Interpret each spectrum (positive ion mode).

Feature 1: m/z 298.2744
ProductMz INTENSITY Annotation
280.265 999 C18H34NO+ (H2O lost)
298.277 250 C18H36NO2+ precursor
250.255 101 C17H32N+ (CH4O2 lost)
262.254 68 C18H32N+ (2 H2O lost)
196.917 49
263.235 35
119.084 29
55.056 27
81.073 21
Result: Tentatively the lipid SPB 18:2;O2 (C18H35NO2, [M+H]+). RT 1.4 min.

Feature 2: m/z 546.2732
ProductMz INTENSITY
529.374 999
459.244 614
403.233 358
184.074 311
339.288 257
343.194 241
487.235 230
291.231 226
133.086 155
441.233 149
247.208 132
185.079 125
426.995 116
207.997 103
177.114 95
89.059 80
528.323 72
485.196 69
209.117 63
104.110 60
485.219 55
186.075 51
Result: Losses from the precursor: C8H13NO5 to 343.194. By mass alone: 89.059 C4H9O2+. Formula: undetermined. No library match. RT 1.3 min.

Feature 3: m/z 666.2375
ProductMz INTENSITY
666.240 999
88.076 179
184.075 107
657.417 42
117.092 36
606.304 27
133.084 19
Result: By mass alone: 117.092 C6H13O2+, 88.076 C4H10NO+. Formula: undetermined. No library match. RT 1.5 min.

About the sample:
Sample origin: Mus musculus
Method: QTOF positive mode
Material: sciatic nerve
Treatment: high-fat diet (54% kcal lard)
Time: 36 weeks of age
Genotype: wild type
Strain: BKS (C57BLKS/J)
Project: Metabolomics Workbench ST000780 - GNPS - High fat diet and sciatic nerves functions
